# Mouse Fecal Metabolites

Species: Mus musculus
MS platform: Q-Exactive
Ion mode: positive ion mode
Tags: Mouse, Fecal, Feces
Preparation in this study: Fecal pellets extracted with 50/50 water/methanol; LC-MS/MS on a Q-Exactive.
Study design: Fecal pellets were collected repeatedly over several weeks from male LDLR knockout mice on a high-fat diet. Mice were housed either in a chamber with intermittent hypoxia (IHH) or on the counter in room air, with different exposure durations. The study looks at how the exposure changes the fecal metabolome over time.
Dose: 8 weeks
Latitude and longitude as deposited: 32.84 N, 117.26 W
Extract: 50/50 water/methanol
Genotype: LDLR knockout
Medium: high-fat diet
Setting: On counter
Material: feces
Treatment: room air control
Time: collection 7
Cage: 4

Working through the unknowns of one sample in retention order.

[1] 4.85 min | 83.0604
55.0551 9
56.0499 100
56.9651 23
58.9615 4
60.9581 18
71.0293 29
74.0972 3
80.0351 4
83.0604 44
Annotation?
[M+H]+ of C4H6N2; best candidate, uncertain: Fomepizole, Cc1cn[nH]c1. Estimated probability 0.67.
Chance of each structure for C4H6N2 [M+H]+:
- Fomepizole, Cc1cn[nH]c1 (0.67)
- 4-methylimidazole, Cc1cnc[nH]1 (0.07)
- something else (0.26)
Fragment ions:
- 83.0604 = C4H7N2+ (precursor)
- 56.0499 = C3H6N+

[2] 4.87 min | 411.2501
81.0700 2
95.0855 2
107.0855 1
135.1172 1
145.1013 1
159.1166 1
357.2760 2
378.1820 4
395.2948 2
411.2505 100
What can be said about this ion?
Likely formula C24H36O4 ([M+Na]+, ion C24H36NaO4+). Estimated probability 0.73.
Fragment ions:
- 411.2505 = C24H36NaO4+ (precursor)
- 159.1166 = C12H15+
- 145.1013 = C11H13+
- 135.1172 = C10H15+
- 107.0855 = C8H11+
- 95.0855 = C7H11+
- 81.0700 = C6H9+

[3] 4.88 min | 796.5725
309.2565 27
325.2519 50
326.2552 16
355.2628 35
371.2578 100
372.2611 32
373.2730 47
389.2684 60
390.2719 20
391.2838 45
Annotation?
Tentative composition C48H78NO8+. Estimated probability 0.61.
Chance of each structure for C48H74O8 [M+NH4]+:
- CC(CCC(=O)O)C1CCC2C3CCC4CC(OC(=O)CCC(C)C5CCC6C7C(O)CC8CC(O)CCC8(C)C7CC(=O)C56C)CCC4(C)C3CC(=O)C12C (in silico) (0.13)
- something else (0.87)
Fragment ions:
- 391.2838 = C24H39O4+
- 389.2684 = C24H37O4+
- 373.2730 = C24H37O3+
- 371.2578 = C24H35O3+
- 355.2628 = C24H35O2+
- 325.2519 = C23H33O+
- 309.2565 = C23H33+

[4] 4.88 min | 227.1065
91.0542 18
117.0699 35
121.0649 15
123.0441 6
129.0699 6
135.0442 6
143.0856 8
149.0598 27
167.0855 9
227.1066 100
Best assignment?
[M+H]+ of C15H14O2; best candidate, uncertain: Pinosylvin methyl ether, COc1cc(O)cc(C=Cc2ccccc2)c1. Estimated probability 0.65.
Chance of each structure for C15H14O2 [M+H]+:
- Pinosylvin methyl ether, COc1cc(O)cc(C=Cc2ccccc2)c1 (0.65)
- C=C1C(OC)=CC(=O)C1C=Cc1ccccc1 (0.04)
- 5-methoxy-2-[(E)-2-phenylethenyl]phenol, COc1ccc(C=Cc2ccccc2)c(O)c1 (0.03)
- something else (0.28)
Fragment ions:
- 227.1066 = C15H15O2+ (precursor)
- 167.0855 = C13H11+
- 149.0598 = C9H9O2+
- 143.0856 = C11H11+
- 135.0442 = C8H7O2+
- 129.0699 = C10H9+
- 123.0441 = C7H7O2+
- 121.0649 = C8H9O+
- 117.0699 = C9H9+
- 91.0542 = C7H7+

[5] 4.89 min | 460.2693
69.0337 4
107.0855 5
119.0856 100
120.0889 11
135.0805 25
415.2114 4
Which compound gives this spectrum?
Small ions: 119.0856 C9H11+. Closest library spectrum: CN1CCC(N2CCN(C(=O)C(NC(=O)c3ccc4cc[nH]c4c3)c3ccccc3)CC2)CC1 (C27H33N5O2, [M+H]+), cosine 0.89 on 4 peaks; too weak to name it.

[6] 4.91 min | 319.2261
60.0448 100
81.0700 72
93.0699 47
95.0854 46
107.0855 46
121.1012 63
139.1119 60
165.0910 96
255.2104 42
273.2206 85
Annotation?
Composition C20H31O3+; not identified further. Estimated probability 1.00.
Chance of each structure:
- Isosteviol, CC12CCC3C(CCC4C(C)(C(=O)O)CCCC34C)(CC1=O)C2 as [M+H]+ (0.11)
- Steviol, C=C1CC23CCC4C(C)(C(=O)O)CCCC4(C)C2CCC1(O)C3 as [M+H]+ (0.10)
- C=C1CCC2C(C)(C(=O)O)CCCC2(C)C1CCC(=CCO)CO as [M+H-H2O]+ (0.09)
- C=C1CCC2C(C)(C(=O)O)CCCC2(C)C1CCC1=CCOC1 as [M+H]+ (0.04)
- CC1(C=CO)CCC2C(=CCC3C(C)(C(=O)O)CCCC23C)C1 as [M+H]+ (0.03)
- something else (0.63)
Fragment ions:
- 273.2206 = C19H29O+
- 255.2104 = C19H27+
- 165.0910 = C10H13O2+
- 139.1119 = C9H15O+
- 121.1012 = C9H13+
- 107.0855 = C8H11+
- 95.0854 = C7H11+
- 93.0699 = C7H9+
- 81.0700 = C6H9+

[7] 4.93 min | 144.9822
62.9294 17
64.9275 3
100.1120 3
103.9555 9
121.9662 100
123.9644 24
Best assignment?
Likely inorganic or metal-containing ion. Estimated probability 0.80.

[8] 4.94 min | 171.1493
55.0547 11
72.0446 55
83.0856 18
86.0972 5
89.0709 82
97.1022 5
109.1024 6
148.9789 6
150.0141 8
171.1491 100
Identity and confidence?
Likely formula C9H18N2O ([M+H]+, ion C9H19N2O+). Estimated probability 0.89.
Chance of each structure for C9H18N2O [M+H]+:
- 3-Cyclohexyl-1,1-dimethylurea, CN(C)C(=O)NC1CCCCC1 (0.48)
- something else (0.52)
Fragment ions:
- 171.1491 = C9H19N2O+ (precursor)
- 109.1024 = C8H13+
- 97.1022 = C7H13+
- 89.0709 = C3H9N2O+
- 86.0972 = C5H12N+
- 83.0856 = C6H11+
- 72.0446 = C3H6NO+
- 55.0547 = C4H7+

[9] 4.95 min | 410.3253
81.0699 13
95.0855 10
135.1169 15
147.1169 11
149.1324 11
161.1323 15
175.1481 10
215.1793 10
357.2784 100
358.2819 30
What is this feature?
Likely Deoxycholic acid, CC(CCC(=O)O)C1CCC2C3CCC4CC(O)CCC4(C)C3CC(O)C12C or a close isomer (C24H40O4, [M+NH4]+). Estimated probability 0.85.
Chance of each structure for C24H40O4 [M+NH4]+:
- Deoxycholic acid, CC(CCC(=O)O)C1CCC2C3CCC4CC(O)CCC4(C)C3CC(O)C12C (0.41)
- Hyodeoxycholic acid, CC(CCC(=O)O)C1CCC2C3CC(O)C4CC(O)CCC4(C)C3CCC12C (0.08)
- ChenoDeoxyCholic acid, CC(CCC(=O)O)C1CCC2C3C(O)CC4CC(O)CCC4(C)C3CCC12C (0.08)
- CC(CCC(=O)O)C1CCC2C3CCC4CC(O)CCC4(C)C3C(O)CC12C (0.04)
- 11beta,12beta-Dihydroxy-5beta-cholan-24-oic Acid, CC(CCC(=O)O)C1CCC2C3CCC4CCCCC4(C)C3C(O)C(O)C12C (0.04)
- something else (0.35)
Fragment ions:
- 357.2784 = C24H37O2+
- 215.1793 = C16H23+
- 175.1481 = C13H19+
- 161.1323 = C12H17+
- 149.1324 = C11H17+
- 147.1169 = C11H15+
- 135.1169 = C10H15+
- 95.0855 = C7H11+
- 81.0699 = C6H9+

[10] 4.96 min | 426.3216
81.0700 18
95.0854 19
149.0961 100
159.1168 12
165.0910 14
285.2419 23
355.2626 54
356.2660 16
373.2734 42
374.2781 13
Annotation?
Tentatively cholic acid, CC(CCC(=O)O)C1CCC2C3C(O)CC4CC(O)CCC4(C)C3CC(O)C12C or a related isomer (C24H40O5, [M+NH4]+). Likely class: Steroids and steroid derivatives. Estimated probability 0.69.
Fragment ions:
- 373.2734 = C24H37O3+
- 355.2626 = C24H35O2+
- 285.2419 = C17H33O3+
- 165.0910 = C10H13O2+
- 159.1168 = C12H15+
- 149.0961 = C10H13O+
- 95.0854 = C7H11+
- 81.0700 = C6H9+

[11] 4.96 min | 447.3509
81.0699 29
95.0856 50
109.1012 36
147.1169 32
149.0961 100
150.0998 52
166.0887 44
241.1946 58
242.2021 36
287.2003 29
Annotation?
Small ions: 147.1169 C11H15+, 109.1012 C8H13+, 95.0856 C7H11+, 81.0699 C6H9+.

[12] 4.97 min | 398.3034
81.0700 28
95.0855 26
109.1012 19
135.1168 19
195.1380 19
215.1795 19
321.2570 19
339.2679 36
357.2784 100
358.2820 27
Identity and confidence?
Tentative composition C26H40NO2+. Estimated probability 0.65.
Chance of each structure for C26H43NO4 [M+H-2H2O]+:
- CC(=O)NC1CC2CC(O)CCC2(C)C2CCC3(C)C(C(C)CCC(=O)O)CCC3C12 (0.10)
- CC(=O)NC1CCC2(C)C(C1)CC(O)C1C2CCC2(C)C(C(C)CCC(=O)O)CCC12 (in silico) (0.07)
- something else (0.83)
Fragment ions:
- 357.2784 = C24H37O2+
- 339.2679 = C24H35O+
- 321.2570 = C24H33+
- 215.1795 = C16H23+
- 195.1380 = C12H19O2+
- 135.1168 = C10H15+
- 109.1012 = C8H13+
- 95.0855 = C7H11+
- 81.0700 = C6H9+

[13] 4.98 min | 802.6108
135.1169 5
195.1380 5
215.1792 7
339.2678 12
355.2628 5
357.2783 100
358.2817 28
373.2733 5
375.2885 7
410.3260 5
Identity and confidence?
Tentative composition C48H84NO8+. This ion alone may not settle the call. Estimated probability 0.76.
Fragment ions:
- 410.3260 = C24H44NO4+
- 375.2885 = C24H39O3+
- 373.2733 = C24H37O3+
- 357.2783 = C24H37O2+
- 355.2628 = C24H35O2+
- 339.2678 = C24H35O+
- 215.1792 = C16H23+
- 195.1380 = C12H19O2+
- 135.1169 = C10H15+

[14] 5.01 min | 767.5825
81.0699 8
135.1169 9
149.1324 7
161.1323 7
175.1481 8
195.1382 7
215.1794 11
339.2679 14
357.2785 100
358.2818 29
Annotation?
Tentatively CC(CCC(=O)OC1CCC2(C)C(CCC3C2CC(O)C2(C)C(C(C)CCC(=O)O)CCC32)C1)C1CCC2C3CCC4CC(O)CCC4(C)C3CC(O)C12C or a related isomer (C48H78O7, [M+H]+). Estimated probability 0.51.
Fragment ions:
- 357.2785 = C24H37O2+
- 339.2679 = C24H35O+
- 215.1794 = C16H23+
- 195.1382 = C12H19O2+
- 175.1481 = C13H19+
- 161.1323 = C12H17+
- 149.1324 = C11H17+
- 135.1169 = C10H15+
- 81.0699 = C6H9+

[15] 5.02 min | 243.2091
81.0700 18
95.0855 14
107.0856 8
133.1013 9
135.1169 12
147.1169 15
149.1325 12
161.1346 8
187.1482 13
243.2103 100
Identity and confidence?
Losses from the precursor: C4H8 to 187.1482. Small ions: 149.1325 C11H17+, 147.1169 C11H15+, 135.1169 C10H15+, 133.1013 C10H13+, 107.0856 C8H11+, 95.0855 C7H11+, 81.0700 C6H9+.

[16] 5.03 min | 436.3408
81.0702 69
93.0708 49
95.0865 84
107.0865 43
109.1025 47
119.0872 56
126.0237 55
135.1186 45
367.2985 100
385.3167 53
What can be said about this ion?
Tentative composition C26H46NO4+. Estimated probability 0.76.
Fragment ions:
- 109.1025 = C8H13+
- 107.0865 = C8H11+
- 95.0865 = C7H11+
- 93.0708 = C7H9+
- 81.0702 = C6H9+

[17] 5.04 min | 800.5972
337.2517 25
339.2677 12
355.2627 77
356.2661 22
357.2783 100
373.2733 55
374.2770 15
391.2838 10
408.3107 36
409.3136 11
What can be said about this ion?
Tentative composition C48H82NO8+. This ion alone may not settle the call. Estimated probability 0.55.
Fragment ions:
- 408.3107 = C24H42NO4+
- 391.2838 = C24H39O4+
- 373.2733 = C24H37O3+
- 357.2783 = C24H37O2+
- 355.2627 = C24H35O2+
- 339.2677 = C24H35O+
- 337.2517 = C24H33O+

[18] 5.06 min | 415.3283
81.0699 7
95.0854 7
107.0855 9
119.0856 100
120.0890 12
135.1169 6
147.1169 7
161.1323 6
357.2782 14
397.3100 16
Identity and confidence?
Small ions: 161.1323 C12H17+, 147.1169 C11H15+, 135.1169 C10H15+, 119.0856 C9H11+, 107.0855 C8H11+, 95.0854 C7H11+, 81.0699 C6H9+.

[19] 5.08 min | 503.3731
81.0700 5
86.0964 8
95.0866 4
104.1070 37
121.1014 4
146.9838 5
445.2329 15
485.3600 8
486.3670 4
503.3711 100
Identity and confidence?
Small ions: 121.1014 C9H13+, 104.1070 C5H14NO+, 95.0866 C7H11+, 86.0964 C5H12N+, 81.0700 C6H9+.

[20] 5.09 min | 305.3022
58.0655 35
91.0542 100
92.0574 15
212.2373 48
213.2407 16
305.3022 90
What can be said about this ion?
Tentatively Benzododecinium, CCCCCCCCCCCC[N+](C)(C)Cc1ccccc1 or a related isomer (C21H38N, [M]+). The selected precursor is its M+1 isotope peak. Estimated probability 0.66.

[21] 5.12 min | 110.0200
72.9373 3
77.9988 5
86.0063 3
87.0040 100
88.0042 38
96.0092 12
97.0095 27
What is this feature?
Reads as magnesium adduct ion (MgC2H4N3O+). This scan alone may not settle the call. Estimated probability 0.89.

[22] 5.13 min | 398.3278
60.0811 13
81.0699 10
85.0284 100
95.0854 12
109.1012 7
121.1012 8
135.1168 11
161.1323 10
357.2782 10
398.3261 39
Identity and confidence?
Tentative composition C23H44NO4+. Estimated probability 0.88.
Fragment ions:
- 398.3261 = C23H44NO4+ (precursor)
- 161.1323 = C12H17+
- 135.1168 = C10H15+
- 121.1012 = C9H13+
- 109.1012 = C8H13+
- 95.0854 = C7H11+
- 85.0284 = C4H5O2+
- 81.0699 = C6H9+
- 60.0811 = C3H10N+

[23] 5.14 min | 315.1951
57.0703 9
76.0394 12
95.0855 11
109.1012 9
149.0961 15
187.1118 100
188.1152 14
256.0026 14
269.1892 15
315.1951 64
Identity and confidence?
[M+H]+ of C20H26O3; best candidate, uncertain: CC(C)c1ccc2c(c1)C(=O)CC1C(C)(C(=O)O)CCCC21C. Estimated probability 0.55.
Chance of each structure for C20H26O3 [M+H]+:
- CC(C)c1ccc2c(c1)C(=O)CC1C(C)(C(=O)O)CCCC21C (0.55)
- CC(C)c1ccc2c(c1)C(=O)CC1C(C)(OC=O)CCCC21C (0.19)
- 12-Oxograndiflorenic acid, C=C1CC23CCC4C(C)(C(=O)O)CCCC4(C)C2=CC(=O)C1C3 (0.10)
- CC(C)c1ccc2c(c1)C(=O)CC1(C)C(C(=O)O)CCCC21C (0.04)
- something else (0.12)
Fragment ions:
- 315.1951 = C20H27O3+ (precursor)
- 269.1892 = C19H25O+
- 187.1118 = C13H15O+
- 149.0961 = C10H13O+
- 109.1012 = C8H13+
- 95.0855 = C7H11+
- 57.0703 = C4H9+

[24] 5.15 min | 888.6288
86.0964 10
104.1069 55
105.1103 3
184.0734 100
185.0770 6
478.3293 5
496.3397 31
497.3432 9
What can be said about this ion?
Tentative composition C48H91NO11P+. This scan alone may not settle the call. Estimated probability 0.73.
Fragment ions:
- 496.3397 = C24H51NO7P+
- 184.0734 = C5H15NO4P+
- 104.1069 = C5H14NO+
- 86.0964 = C5H12N+

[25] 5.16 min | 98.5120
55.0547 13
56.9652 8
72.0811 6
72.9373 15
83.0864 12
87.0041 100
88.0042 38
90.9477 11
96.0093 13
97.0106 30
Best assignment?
Unassigned.

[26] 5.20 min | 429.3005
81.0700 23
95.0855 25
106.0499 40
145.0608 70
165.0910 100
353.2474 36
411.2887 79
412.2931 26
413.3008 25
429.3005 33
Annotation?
Tentative composition C27H41O4+. Estimated probability 0.74.
Fragment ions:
- 429.3005 = C27H41O4+ (precursor)
- 411.2887 = C27H39O3+
- 353.2474 = C24H33O2+
- 165.0910 = C10H13O2+
- 95.0855 = C7H11+
- 81.0700 = C6H9+

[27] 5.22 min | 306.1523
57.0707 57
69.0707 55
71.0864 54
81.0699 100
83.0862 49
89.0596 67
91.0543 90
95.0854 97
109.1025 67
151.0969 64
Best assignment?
Tentative composition C13H24NO7+. The call may need more than this one scan. Estimated probability 0.53.
Fragment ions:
- 151.0969 = C6H15O4+
- 109.1025 = C8H13+
- 95.0854 = C7H11+
- 91.0543 = C7H7+
- 89.0596 = C4H9O2+
- 83.0862 = C6H11+
- 81.0699 = C6H9+
- 71.0864 = C5H11+
- 69.0707 = C5H9+
- 57.0707 = C4H9+

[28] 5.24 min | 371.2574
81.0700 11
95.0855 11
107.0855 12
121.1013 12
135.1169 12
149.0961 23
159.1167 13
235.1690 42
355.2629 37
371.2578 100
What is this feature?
[M+H]+ of C24H34O3, probably 3-oxochola-4,6-dien-24-oate, CC(CCC(=O)O)C1CCC2C3C=CC4=CC(=O)CCC4(C)C3CCC12C. Likely class: Steroids and steroid derivatives. Estimated probability 0.85.
Chance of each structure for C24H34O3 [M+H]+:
- 3-oxochola-4,6-dien-24-oate, CC(CCC(=O)O)C1CCC2C3C=CC4=CC(=O)CCC4(C)C3CCC12C (0.85)
- C=CCC1CC2=CC(=O)CCC2(C)C2CCC3(C)C(CC(=O)O)CCC3C12 (0.03)
- something else (0.12)
Fragment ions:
- 371.2578 = C24H35O3+ (precursor)
- 235.1690 = C15H23O2+
- 159.1167 = C12H15+
- 149.0961 = C10H13O+
- 135.1169 = C10H15+
- 121.1013 = C9H13+
- 107.0855 = C8H11+
- 95.0855 = C7H11+
- 81.0700 = C6H9+

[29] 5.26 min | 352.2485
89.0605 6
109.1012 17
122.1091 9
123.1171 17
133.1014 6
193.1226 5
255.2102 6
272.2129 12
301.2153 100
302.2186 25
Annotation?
Tentative composition C20H34NO4+.

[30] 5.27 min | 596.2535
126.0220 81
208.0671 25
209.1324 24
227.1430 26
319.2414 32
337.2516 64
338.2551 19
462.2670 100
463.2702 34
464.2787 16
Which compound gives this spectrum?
Tentatively 3-Sulfocholyltaurine, CC(CCC(=O)NCCS(=O)(=O)O)C1CCC2C3C(O)CC4CC(OS(=O)(=O)O)CCC4(C)C3CC(O)C12C or a related isomer (C26H45NO10S2, [M+H]+). Estimated probability 0.52.
Chance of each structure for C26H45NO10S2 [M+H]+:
- 3-Sulfocholyltaurine, CC(CCC(=O)NCCS(=O)(=O)O)C1CCC2C3C(O)CC4CC(OS(=O)(=O)O)CCC4(C)C3CC(O)C12C (0.40)
- CC(CCC(=O)NCCS(=O)(=O)O)C1CCC2C3C(OS(=O)(=O)O)CC4CC(O)CCC4(C)C3CC(O)C12C (0.13)
- CC(CCC(=O)NCCS(=O)(=O)O)C1CCC2C3C(OS(=O)(=O)O)C(O)C4CC(O)CCC4(C)C3CCC12C (0.06)
- something else (0.41)
Fragment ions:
- 337.2516 = C24H33O+
- 319.2414 = C24H31+
- 227.1430 = C16H19O+
- 209.1324 = C16H17+
- 126.0220 = C2H8NO3S+

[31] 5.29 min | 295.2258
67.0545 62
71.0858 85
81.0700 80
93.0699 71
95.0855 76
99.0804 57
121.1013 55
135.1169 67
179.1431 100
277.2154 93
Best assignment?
Likely formula C18H30O3 ([M+H]+, ion C18H31O3+). Estimated probability 0.95.
Fragment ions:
- 277.2154 = C18H29O2+
- 179.1431 = C12H19O+
- 135.1169 = C10H15+
- 121.1013 = C9H13+
- 99.0804 = C6H11O+
- 95.0855 = C7H11+
- 93.0699 = C7H9+
- 81.0700 = C6H9+
- 71.0858 = C5H11+
- 67.0545 = C5H7+

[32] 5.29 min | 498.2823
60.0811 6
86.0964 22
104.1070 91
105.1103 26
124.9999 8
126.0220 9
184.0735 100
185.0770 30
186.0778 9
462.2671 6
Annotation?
Small ions: 104.1070 C5H14NO+, 86.0964 C5H12N+, 60.0811 C3H10N+.

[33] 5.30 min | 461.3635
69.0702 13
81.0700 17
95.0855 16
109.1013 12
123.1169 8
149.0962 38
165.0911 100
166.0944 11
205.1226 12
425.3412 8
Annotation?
Likely formula C29H48O4 ([M+H]+, ion C29H49O4+). Estimated probability 0.90.
Chance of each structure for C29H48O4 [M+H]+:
- 13'-carboxy-alpha-tocopherol, Cc1c(C)c2c(c(C)c1O)CCC(C)(CCCC(C)CCCC(C)CCCC(C)C(=O)O)O2 (0.25)
- CC(=CCCC(C)(O)CCc1c(C)c(O)c(C)c(C)c1O)CCC=C(C)CCCC(C)(C)O (0.04)
- something else (0.71)
Fragment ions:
- 425.3412 = C29H45O2+
- 205.1226 = C13H17O2+
- 165.0911 = C10H13O2+
- 149.0962 = C10H13O+
- 123.1169 = C9H15+
- 109.1013 = C8H13+
- 95.0855 = C7H11+
- 81.0700 = C6H9+
- 69.0702 = C5H9+

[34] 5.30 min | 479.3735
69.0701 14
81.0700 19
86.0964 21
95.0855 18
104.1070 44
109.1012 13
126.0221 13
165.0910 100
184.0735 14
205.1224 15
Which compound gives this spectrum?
Small ions: 109.1012 C8H13+, 104.1070 C5H14NO+, 95.0855 C7H11+, 86.0964 C5H12N+, 81.0700 C6H9+, 69.0701 C5H9+.
